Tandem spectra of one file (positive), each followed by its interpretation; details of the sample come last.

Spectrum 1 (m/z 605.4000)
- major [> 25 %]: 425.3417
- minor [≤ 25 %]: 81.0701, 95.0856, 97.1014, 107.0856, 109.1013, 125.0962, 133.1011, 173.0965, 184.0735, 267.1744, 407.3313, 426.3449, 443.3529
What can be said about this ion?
C35H57O8+; most likely C35H56O8 as [M+H]+. No structure assigned. RT 5.2 min.
Peak formulas, by exact mass: m/z 443.3529 C29H47O3+ (C6H10O5 lost); m/z 425.3417 C29H45O2+ (C6H12O6 lost); m/z 407.3313 C29H43O+ (C6H14O7 lost); m/z 267.1744 C19H23O+; m/z 173.0965 C12H13O+; m/z 109.1013 C8H13+; m/z 107.0856 C8H11+; m/z 97.1014 C7H13+; m/z 95.0856 C7H11+; m/z 81.0701 C6H9+

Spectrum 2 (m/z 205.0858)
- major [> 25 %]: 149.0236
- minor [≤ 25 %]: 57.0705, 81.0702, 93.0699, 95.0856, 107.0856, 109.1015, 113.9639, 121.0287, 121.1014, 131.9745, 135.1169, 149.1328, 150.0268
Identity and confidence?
[M+H-H2O]+ of C12H14O4; best candidate, uncertain: Monobutyl phthalate, CCCCOC(=O)c1ccccc1C(=O)O. Likely class: Benzene and substituted derivatives. RT 5.4 min.
Peak formulas, by exact mass: m/z 149.0236 C8H5O3+ (C4H8 lost); m/z 81.0702 C6H9+ (C6H4O3 lost); m/z 57.0705 C4H9+ (C8H4O3 lost)
Chance of each structure for C12H14O4 [M+H-H2O]+: Monobutyl phthalate, CCCCOC(=O)c1ccccc1C(=O)O, p=0.56; other, p=0.44

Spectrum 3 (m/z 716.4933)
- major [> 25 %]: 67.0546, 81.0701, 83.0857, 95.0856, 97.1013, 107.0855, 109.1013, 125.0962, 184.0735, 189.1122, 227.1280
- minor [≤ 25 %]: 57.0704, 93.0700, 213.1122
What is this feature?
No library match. No confident formula. By mass alone: 109.1013 C8H13+, 107.0855 C8H11+, 97.1013 C7H13+, 95.0856 C7H11+, 93.0700 C7H9+, 83.0857 C6H11+, 81.0701 C6H9+, 67.0546 C5H7+, 57.0704 C4H9+. RT 5.5 min.

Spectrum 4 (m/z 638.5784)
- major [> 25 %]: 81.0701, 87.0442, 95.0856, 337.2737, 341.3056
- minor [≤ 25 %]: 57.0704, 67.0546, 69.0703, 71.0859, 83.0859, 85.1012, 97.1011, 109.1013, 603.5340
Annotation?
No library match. No confident formula. By mass alone: 109.1013 C8H13+, 97.1011 C7H13+, 95.0856 C7H11+, 87.0442 C4H7O2+, 85.1012 C6H13+, 83.0859 C6H11+, 81.0701 C6H9+, 71.0859 C5H11+, 69.0703 C5H9+, 67.0546 C5H7+, 57.0704 C4H9+. RT 6.7 min.

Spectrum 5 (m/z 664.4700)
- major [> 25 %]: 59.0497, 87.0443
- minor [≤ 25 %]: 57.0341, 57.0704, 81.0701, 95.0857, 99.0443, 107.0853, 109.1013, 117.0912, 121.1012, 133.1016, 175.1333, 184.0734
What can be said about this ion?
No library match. Formula candidates: C38H67NO6P+ 0.44. By mass alone: 109.1013 C8H13+, 95.0857 C7H11+, 87.0443 C4H7O2+, 81.0701 C6H9+, 59.0497 C3H7O+. RT 6.7 min.

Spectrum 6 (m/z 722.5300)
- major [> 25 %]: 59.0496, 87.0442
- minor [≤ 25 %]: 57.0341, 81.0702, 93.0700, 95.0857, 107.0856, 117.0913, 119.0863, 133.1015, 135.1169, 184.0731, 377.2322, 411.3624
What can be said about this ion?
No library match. No confident formula. By mass alone: 107.0856 C8H11+, 95.0857 C7H11+, 87.0442 C4H7O2+, 81.0702 C6H9+, 59.0496 C3H7O+, 57.0341 C3H5O+. RT 6.8 min.

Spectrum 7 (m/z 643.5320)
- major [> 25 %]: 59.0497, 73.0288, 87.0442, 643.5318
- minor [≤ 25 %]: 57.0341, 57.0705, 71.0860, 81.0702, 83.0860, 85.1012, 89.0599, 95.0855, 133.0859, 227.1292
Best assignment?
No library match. No confident formula. By mass alone: 95.0855 C7H11+, 89.0599 C4H9O2+, 87.0442 C4H7O2+, 85.1012 C6H13+, 83.0860 C6H11+, 81.0702 C6H9+, 73.0288 C3H5O2+, 71.0860 C5H11+, 59.0497 C3H7O+, 57.0705 C4H9+, 57.0341 C3H5O+. Often a marker: 89.0599 (polyethylene glycol unit); isomers are possible. RT 6.8 min.

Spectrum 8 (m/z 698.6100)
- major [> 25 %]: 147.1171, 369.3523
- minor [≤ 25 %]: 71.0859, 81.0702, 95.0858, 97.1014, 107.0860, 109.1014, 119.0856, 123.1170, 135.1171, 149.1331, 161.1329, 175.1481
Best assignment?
C45H80NO4+; most likely C45H76O4 as [M+NH4]+. No structure assigned. RT 7.3 min.
Peak formulas, by exact mass: m/z 369.3523 C27H45+; m/z 175.1481 C13H19+; m/z 161.1329 C12H17+; m/z 149.1331 C11H17+; m/z 147.1171 C11H15+; m/z 135.1171 C10H15+; m/z 123.1170 C9H15+; m/z 119.0856 C9H11+; m/z 109.1014 C8H13+; m/z 107.0860 C8H11+; m/z 97.1014 C7H13+; m/z 95.0858 C7H11+; m/z 81.0702 C6H9+; m/z 71.0859 C5H11+

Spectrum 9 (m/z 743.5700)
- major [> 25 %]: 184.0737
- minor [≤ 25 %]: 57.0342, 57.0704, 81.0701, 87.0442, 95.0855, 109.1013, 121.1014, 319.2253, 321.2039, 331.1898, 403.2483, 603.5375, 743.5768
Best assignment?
Tentative composition C41H80N2O7P+. Another ion of the same compound would help confirm this. RT 7.5 min.
Peak formulas, by exact mass: m/z 743.5768 C41H80N2O7P+ precursor; m/z 319.2253 C20H31O3+; m/z 184.0737 C5H15NO4P+; m/z 109.1013 C8H13+; m/z 95.0855 C7H11+; m/z 87.0442 C4H7O2+; m/z 81.0701 C6H9+; m/z 57.0704 C4H9+; m/z 57.0342 C3H5O+

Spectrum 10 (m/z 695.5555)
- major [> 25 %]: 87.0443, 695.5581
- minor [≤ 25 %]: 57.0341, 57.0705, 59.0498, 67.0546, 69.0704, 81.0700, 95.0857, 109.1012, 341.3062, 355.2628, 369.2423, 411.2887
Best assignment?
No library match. Formula candidates: C40H75N2O7+ 0.13. By mass alone: 109.1012 C8H13+, 95.0857 C7H11+, 87.0443 C4H7O2+, 81.0700 C6H9+, 69.0704 C5H9+, 67.0546 C5H7+, 59.0498 C3H7O+, 57.0705 C4H9+, 57.0341 C3H5O+. RT 7.5 min.

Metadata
Organism: Homo sapiens
Acquired on: Q Exactive
Run details: clinical group: healthy; extract: ethanol-water (9:1); method: C18 positive ESI, Q Exactive; material: vagina
Project: Amerindians UrbanizationGradient
Repository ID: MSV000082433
